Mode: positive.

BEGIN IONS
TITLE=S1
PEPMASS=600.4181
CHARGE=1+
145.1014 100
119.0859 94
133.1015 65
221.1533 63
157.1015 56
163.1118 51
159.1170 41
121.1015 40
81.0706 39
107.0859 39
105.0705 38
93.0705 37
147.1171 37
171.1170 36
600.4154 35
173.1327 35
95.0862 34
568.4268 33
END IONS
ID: Low-mass fragments fit 173.1327 C13H17+, 171.1170 C13H15+, 159.1170 C12H15+, 157.1015 C12H13+, 147.1171 C11H15+, 145.1014 C11H13+, 133.1015 C10H13+, 121.1015 C9H13+, 119.0859 C9H11+, 107.0859 C8H11+, 105.0705 C8H9+, 95.0862 C7H11+, 93.0705 C7H9+, 81.0706 C6H9+. Formula candidates: C36H59NO4P+, score 0.20. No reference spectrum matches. tR 7.8 min.

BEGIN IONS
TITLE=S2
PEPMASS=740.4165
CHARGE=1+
740.4168 100 precursor
599.5034 81
135.0806 77 C9H11O+
265.1803 31 C16H25O3+
325.1803 25 C21H25O3+
173.0963 19 C12H13O+
232.1336 18 C14H18NO2+
516.2750 16 C32H38NO5+
56.0503 14 C3H6N+
81.0707 8 C6H9+
419.2244 8
191.1076 6 C12H15O2+
309.2813 6
673.8854 6
161.0966 6 C11H13O+
95.0860 6 C7H11+
475.7967 6
98.0610 5 C5H8NO+
END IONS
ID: Tentative composition C45H58NO8+. (p = 0.59). tR 7.8 min.

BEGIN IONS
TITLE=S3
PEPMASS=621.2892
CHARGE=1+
547.2167 100 C26H36NaO11+
621.2883 48 precursor
529.2048 35
393.0786 18 C16H18NaO10+
177.0890 12 C9H14NaO2+
603.2777 7 C30H44NaO11+
215.0532 6 C7H12NaO6+
473.1429 6
375.0692 6 C16H16NaO9+
501.2101 5
239.1256 5 C11H20NaO4+
179.1039 5 C9H16NaO2+
355.1556 4
209.1153 3
259.0968 3
429.1870 3
223.1308 3
241.0862 3
END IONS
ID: Likely formula C30H46O12 ([M+Na]+, ion C30H46NaO12+). (p = 0.85). tR 7.8 min.

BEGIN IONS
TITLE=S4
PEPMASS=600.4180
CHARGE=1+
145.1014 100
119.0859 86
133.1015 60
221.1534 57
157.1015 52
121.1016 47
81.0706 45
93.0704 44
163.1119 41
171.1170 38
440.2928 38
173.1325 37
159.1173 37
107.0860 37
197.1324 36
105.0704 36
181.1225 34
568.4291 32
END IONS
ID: Low-mass fragments fit 173.1325 C13H17+, 171.1170 C13H15+, 159.1173 C12H15+, 157.1015 C12H13+, 145.1014 C11H13+, 133.1015 C10H13+, 121.1016 C9H13+, 119.0859 C9H11+, 107.0860 C8H11+, 105.0704 C8H9+, 93.0704 C7H9+, 81.0706 C6H9+. Formula candidates: C36H59NO4P+, score 0.21. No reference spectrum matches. tR 7.8 min.

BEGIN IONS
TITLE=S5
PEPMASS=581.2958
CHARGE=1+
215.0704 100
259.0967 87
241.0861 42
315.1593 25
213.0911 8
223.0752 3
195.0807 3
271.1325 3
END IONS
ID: Formula candidates: C30H45O11+, score 0.85. Under C30H45O11+: assigned ions: 315.1593 C19H23O4+, 259.0967 C15H15O4+, 241.0861 C15H13O3+, 215.0704 C13H11O3+, 213.0911 C14H13O2+. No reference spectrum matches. tR 7.7 min.

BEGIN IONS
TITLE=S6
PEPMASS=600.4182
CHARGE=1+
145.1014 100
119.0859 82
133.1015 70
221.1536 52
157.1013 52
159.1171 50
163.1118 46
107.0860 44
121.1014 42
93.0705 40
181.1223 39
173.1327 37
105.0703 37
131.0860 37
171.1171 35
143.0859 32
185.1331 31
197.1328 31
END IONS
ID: Low-mass fragments fit 173.1327 C13H17+, 171.1171 C13H15+, 159.1171 C12H15+, 157.1013 C12H13+, 145.1014 C11H13+, 143.0859 C11H11+, 133.1015 C10H13+, 131.0860 C10H11+, 121.1014 C9H13+, 119.0859 C9H11+, 107.0860 C8H11+, 105.0703 C8H9+, 93.0705 C7H9+. Formula candidates: C36H59NO4P+, score 0.18. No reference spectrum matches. tR 7.8 min.

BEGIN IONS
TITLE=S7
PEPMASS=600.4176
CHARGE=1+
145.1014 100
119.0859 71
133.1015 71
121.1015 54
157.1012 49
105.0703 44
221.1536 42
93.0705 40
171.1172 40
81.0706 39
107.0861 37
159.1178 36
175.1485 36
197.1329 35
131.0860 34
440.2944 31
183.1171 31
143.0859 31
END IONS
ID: Low-mass fragments fit 171.1172 C13H15+, 159.1178 C12H15+, 157.1012 C12H13+, 145.1014 C11H13+, 143.0859 C11H11+, 133.1015 C10H13+, 131.0860 C10H11+, 121.1015 C9H13+, 119.0859 C9H11+, 107.0861 C8H11+, 105.0703 C8H9+, 93.0705 C7H9+, 81.0706 C6H9+. Formula candidates: C36H59NO4P+, score 0.21. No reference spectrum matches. tR 7.8 min.

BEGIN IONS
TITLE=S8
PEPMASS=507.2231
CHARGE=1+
241.0861 100 C15H13O3+
163.0391 42 C9H7O3+
97.0653 31 C6H9O+
259.0967 21 C15H15O4+
185.0600 19 C12H9O2+
315.1594 14 C19H23O4+
79.0549 11 C6H7+
213.0910 10 C14H13O2+
154.1354 10
223.0759 6 C15H11O2+
215.0706 6 C13H11O3+
195.0807 5 C14H11O+
359.1483 4
405.1550 4
231.1015 4
145.0285 3
98.0733 3
57.0344 3
END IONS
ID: Tentative composition C26H35O10+. (p = 0.86). tR 7.8 min.

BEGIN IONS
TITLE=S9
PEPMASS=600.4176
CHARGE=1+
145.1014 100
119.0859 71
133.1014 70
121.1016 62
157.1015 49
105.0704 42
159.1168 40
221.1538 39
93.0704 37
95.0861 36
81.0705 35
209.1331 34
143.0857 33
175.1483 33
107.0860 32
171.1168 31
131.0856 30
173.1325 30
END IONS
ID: Low-mass fragments fit 173.1325 C13H17+, 171.1168 C13H15+, 159.1168 C12H15+, 157.1015 C12H13+, 145.1014 C11H13+, 143.0857 C11H11+, 133.1014 C10H13+, 131.0856 C10H11+, 121.1016 C9H13+, 119.0859 C9H11+, 107.0860 C8H11+, 105.0704 C8H9+, 95.0861 C7H11+, 93.0704 C7H9+, 81.0705 C6H9+. Formula candidates: C36H59NO4P+, score 0.23. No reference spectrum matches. tR 7.7 min.

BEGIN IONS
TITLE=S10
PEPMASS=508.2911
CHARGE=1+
134.0602 100 C8H8NO+
242.0895 42
241.0862 39 C15H13O3+
136.0759 34 C8H10NO+
344.2222 34 C21H30NO3+
318.2425 24 C20H32NO2+
97.0654 24 C6H9O+
163.0395 20 C9H7O3+
280.1176 19 C14H18NO5+
162.0548 15 C9H8NO2+
85.0291 15 C4H5O2+
180.0656 15 C9H10NO3+
164.0423 14
185.0594 12 C12H9O2+
316.1634 10
186.0634 9
260.1009 9
214.0937 9
END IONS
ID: Tentative composition C27H42NO8+. (p = 0.57). tR 7.7 min.

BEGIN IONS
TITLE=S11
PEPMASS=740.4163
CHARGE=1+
740.4161 100 precursor
135.0807 90 C9H11O+
265.1801 31 C16H25O3+
325.1801 24 C21H25O3+
173.0966 19 C12H13O+
232.1334 18 C14H18NO2+
516.2747 14 C32H38NO5+
599.5040 11
56.0504 10 C3H6N+
98.0606 8 C5H8NO+
419.2213 7 C27H31O4+
191.1069 6 C12H15O2+
161.0966 6 C11H13O+
457.2385 4 C30H33O4+
107.0495 3
147.0807 3
57.0343 3
209.1174 3
END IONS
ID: Tentative composition C45H58NO8+. (p = 0.59). tR 7.7 min.

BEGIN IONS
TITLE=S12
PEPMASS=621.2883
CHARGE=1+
547.2158 100 C26H36NaO11+
621.2885 46 precursor
529.2050 42
393.0791 12 C16H18NaO10+
215.0525 7 C7H12NaO6+
603.2784 7 C30H44NaO11+
375.0677 6 C16H16NaO9+
473.1407 6
501.2102 4
259.0966 4
511.1940 3
197.0427 3
575.2840 3
END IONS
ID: Likely formula C30H46O12 ([M+Na]+, ion C30H46NaO12+). (p = 0.85). tR 7.7 min.

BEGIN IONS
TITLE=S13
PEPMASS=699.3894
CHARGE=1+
135.0807 100 C9H11O+
133.0650 58 C9H9O+
325.1801 49 C21H25O3+
173.0964 24 C12H13O+
457.2358 13 C30H33O4+
107.0496 12 C7H7O+
191.1069 9 C12H15O2+
147.0809 9 C10H11O+
209.1176 6 C12H17O3+
175.1121 5 C12H15O+
327.1959 5 C21H27O3+
151.0757 4 C9H11O2+
57.0343 4
285.1493 3
105.0702 3
161.0964 3
159.0807 3
415.2461 3
END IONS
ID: [M+H]+ of C43H54O8; a weak lead is CCCCOCC(O)COc1ccc(C(C)(C)c2ccc(OCC(O)COc3ccc(C(C)(C)c4ccc(OCC5CO5)cc4)cc3)cc2)cc1 or something close to it. (p = 0.52). tR 7.8 min.
Structure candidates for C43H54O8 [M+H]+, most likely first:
  CCCCOCC(O)COc1ccc(C(C)(C)c2ccc(OCC(O)COc3ccc(C(C)(C)c4ccc(OCC5CO5)cc4)cc3)cc2)cc1: 40%
  CC(C)COCC(O)COc1ccc(C(C)(C)c2ccc(OCC(O)COc3ccc(C(C)(C)c4ccc(OCC5CO5)cc4)cc3)cc2)cc1: 12%
  none of these: 48%

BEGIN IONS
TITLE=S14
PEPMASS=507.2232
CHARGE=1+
241.0861 100 C15H13O3+
163.0391 48 C9H7O3+
97.0653 33 C6H9O+
185.0600 26 C12H9O2+
259.0966 22 C15H15O4+
315.1592 15 C19H23O4+
213.0909 13 C14H13O2+
79.0549 13 C6H7+
154.1356 10
215.0712 7 C13H11O3+
335.2608 6
223.0767 6 C15H11O2+
405.1552 5 C21H25O8+
359.1487 4 C20H23O6+
195.0815 4
57.0343 4
111.0446 4
98.0729 3
END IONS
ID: Tentative composition C26H35O10+. (p = 0.86). tR 7.8 min.

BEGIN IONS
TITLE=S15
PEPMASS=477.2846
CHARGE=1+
207.0992 100
385.2374 81 C24H33O4+
177.0885 64
459.2744 49 C27H39O6+
367.2276 44 C24H31O3+
283.1517 38
477.2786 31
253.1407 28
329.1939 22
189.1125 18 C9H17O4+
403.2491 17 C24H35O5+
273.1488 16 C17H21O3+
349.2162 16 C24H29O2+
125.0964 16 C8H13O+
233.1537 10 C15H21O2+
97.1019 10 C7H13+
193.1216 8
441.2634 8 C27H37O5+
END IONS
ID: Tentative composition C27H41O7+. A better scan would help confirm this. (p = 0.77). tR 7.8 min.

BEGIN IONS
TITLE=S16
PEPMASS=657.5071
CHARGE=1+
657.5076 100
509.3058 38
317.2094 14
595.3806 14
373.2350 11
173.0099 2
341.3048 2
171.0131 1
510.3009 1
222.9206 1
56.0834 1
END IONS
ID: Ion formula C39H70NaO6+; adduct and structure open. tR 7.9 min.

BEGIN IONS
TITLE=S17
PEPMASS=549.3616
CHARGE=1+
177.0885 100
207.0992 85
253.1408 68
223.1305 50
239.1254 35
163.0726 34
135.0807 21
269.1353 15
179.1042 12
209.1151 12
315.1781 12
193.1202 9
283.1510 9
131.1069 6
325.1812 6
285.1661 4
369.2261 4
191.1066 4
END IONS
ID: Low-mass fragments fit 135.0807 C9H11O+, 131.1069 C7H15O2+. No formula scored well. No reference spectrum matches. tR 7.7 min.

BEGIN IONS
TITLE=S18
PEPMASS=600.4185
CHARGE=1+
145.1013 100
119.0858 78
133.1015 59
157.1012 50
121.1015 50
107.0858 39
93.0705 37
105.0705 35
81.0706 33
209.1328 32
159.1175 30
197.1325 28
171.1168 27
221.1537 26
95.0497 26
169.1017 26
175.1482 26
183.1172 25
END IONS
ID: Low-mass fragments fit 171.1168 C13H15+, 169.1017 C13H13+, 159.1175 C12H15+, 157.1012 C12H13+, 145.1013 C11H13+, 133.1015 C10H13+, 121.1015 C9H13+, 119.0858 C9H11+, 107.0858 C8H11+, 105.0705 C8H9+, 95.0497 C6H7O+, 93.0705 C7H9+, 81.0706 C6H9+. Formula candidates: C36H59NO4P+, score 0.12. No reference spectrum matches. tR 7.7 min.

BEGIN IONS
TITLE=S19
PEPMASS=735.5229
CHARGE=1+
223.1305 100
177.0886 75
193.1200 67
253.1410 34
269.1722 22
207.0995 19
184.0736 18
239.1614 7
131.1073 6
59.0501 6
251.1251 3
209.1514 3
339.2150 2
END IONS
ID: Low-mass fragments fit 131.1073 C7H15O2+, 59.0501 C3H7O+. Formula candidates: C37H76NaO12+, score 0.15. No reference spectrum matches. tR 7.9 min.

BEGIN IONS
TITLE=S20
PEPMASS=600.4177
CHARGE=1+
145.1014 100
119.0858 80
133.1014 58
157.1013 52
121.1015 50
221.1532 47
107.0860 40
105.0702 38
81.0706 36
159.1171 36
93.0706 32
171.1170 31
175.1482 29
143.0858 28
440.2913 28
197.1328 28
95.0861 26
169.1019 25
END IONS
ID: Low-mass fragments fit 171.1170 C13H15+, 169.1019 C13H13+, 159.1171 C12H15+, 157.1013 C12H13+, 145.1014 C11H13+, 143.0858 C11H11+, 133.1014 C10H13+, 121.1015 C9H13+, 119.0858 C9H11+, 107.0860 C8H11+, 105.0702 C8H9+, 95.0861 C7H11+, 93.0706 C7H9+, 81.0706 C6H9+. Formula candidates: C36H59NO4P+, score 0.21. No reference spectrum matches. tR 7.8 min.

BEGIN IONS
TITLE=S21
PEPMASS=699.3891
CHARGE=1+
135.0806 100 C9H11O+
133.0650 59 C9H9O+
325.1801 45 C21H25O3+
173.0963 22 C12H13O+
457.2380 12 C30H33O4+
107.0496 11 C7H7O+
191.1069 8 C12H15O2+
147.0807 8 C10H11O+
209.1174 7 C12H17O3+
105.0704 5 C8H9+
175.1119 5 C12H15O+
151.0755 4 C9H11O2+
327.1964 4 C21H27O3+
285.1483 4 C18H21O3+
419.2229 3
265.1799 3
57.0344 3
121.0651 2
END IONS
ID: [M+H]+ of C43H54O8; a weak lead is CCCCOCC(O)COc1ccc(C(C)(C)c2ccc(OCC(O)COc3ccc(C(C)(C)c4ccc(OCC5CO5)cc4)cc3)cc2)cc1 or something close to it. (p = 0.52). tR 7.7 min.
Structure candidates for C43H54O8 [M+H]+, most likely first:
  CCCCOCC(O)COc1ccc(C(C)(C)c2ccc(OCC(O)COc3ccc(C(C)(C)c4ccc(OCC5CO5)cc4)cc3)cc2)cc1: 40%
  CC(C)COCC(O)COc1ccc(C(C)(C)c2ccc(OCC(O)COc3ccc(C(C)(C)c4ccc(OCC5CO5)cc4)cc3)cc2)cc1: 12%
  none of these: 48%

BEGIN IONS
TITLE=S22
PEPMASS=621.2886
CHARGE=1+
547.2159 100 C26H36NaO11+
621.2884 47 precursor
529.2053 35
393.0792 16 C16H18NaO10+
603.2797 7 C30H44NaO11+
215.0532 7 C7H12NaO6+
375.0678 6 C16H16NaO9+
473.1428 5
177.0883 5 C9H14NaO2+
179.1043 4
259.0965 4
501.2107 3
575.2843 3
197.0424 3
511.1945 3
241.0873 2
END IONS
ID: Likely formula C30H46O12 ([M+Na]+, ion C30H46NaO12+). (p = 0.85). tR 7.8 min.

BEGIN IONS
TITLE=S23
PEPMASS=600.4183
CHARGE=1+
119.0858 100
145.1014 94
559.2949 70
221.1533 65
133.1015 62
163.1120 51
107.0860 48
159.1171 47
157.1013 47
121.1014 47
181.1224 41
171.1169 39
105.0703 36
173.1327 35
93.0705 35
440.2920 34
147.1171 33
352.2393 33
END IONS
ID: Low-mass fragments fit 173.1327 C13H17+, 171.1169 C13H15+, 163.1120 C11H15O+, 159.1171 C12H15+, 157.1013 C12H13+, 147.1171 C11H15+, 145.1014 C11H13+, 133.1015 C10H13+, 121.1014 C9H13+, 119.0858 C9H11+, 107.0860 C8H11+, 105.0703 C8H9+, 93.0705 C7H9+. No formula scored well. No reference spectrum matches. tR 7.9 min.

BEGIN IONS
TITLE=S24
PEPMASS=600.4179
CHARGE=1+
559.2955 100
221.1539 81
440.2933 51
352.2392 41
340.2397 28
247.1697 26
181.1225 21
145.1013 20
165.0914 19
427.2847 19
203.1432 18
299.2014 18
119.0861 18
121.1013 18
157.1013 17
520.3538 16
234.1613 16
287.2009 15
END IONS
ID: Low-mass fragments fit 157.1013 C12H13+, 145.1013 C11H13+, 121.1013 C9H13+, 119.0861 C9H11+. No formula scored well. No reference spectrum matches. tR 7.9 min.

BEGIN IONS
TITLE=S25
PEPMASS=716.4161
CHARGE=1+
135.0806 100 C9H11O+
325.1799 33 C21H25O3+
191.1068 33 C12H15O2+
265.1800 19 C16H25O3+
173.0963 18 C12H13O+
475.2484 11 C30H35O5+
133.0650 11 C9H9O+
419.2225 11 C27H31O4+
575.5037 9
549.3221 8 C34H45O6+
457.2380 7 C30H33O4+
327.1964 5 C21H27O3+
147.0807 4 C10H11O+
131.1068 4
75.0447 4
107.0497 3
175.1116 3
209.1177 3
END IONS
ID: [M+NH4]+ of C43H54O8; a weak lead is CCCCOCC(O)COc1ccc(C(C)(C)c2ccc(OCC(O)COc3ccc(C(C)(C)c4ccc(OCC5CO5)cc4)cc3)cc2)cc1 or something close to it. (p = 0.51). tR 7.7 min.
Structure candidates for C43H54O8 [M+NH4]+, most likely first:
  CCCCOCC(O)COc1ccc(C(C)(C)c2ccc(OCC(O)COc3ccc(C(C)(C)c4ccc(OCC5CO5)cc4)cc3)cc2)cc1: 37%
  CC(C)COCC(O)COc1ccc(C(C)(C)c2ccc(OCC(O)COc3ccc(C(C)(C)c4ccc(OCC5CO5)cc4)cc3)cc2)cc1: 15%
  none of these: 48%

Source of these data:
Species: Berberis aquifolium
Acquired on: Orbitrap Fusion
Run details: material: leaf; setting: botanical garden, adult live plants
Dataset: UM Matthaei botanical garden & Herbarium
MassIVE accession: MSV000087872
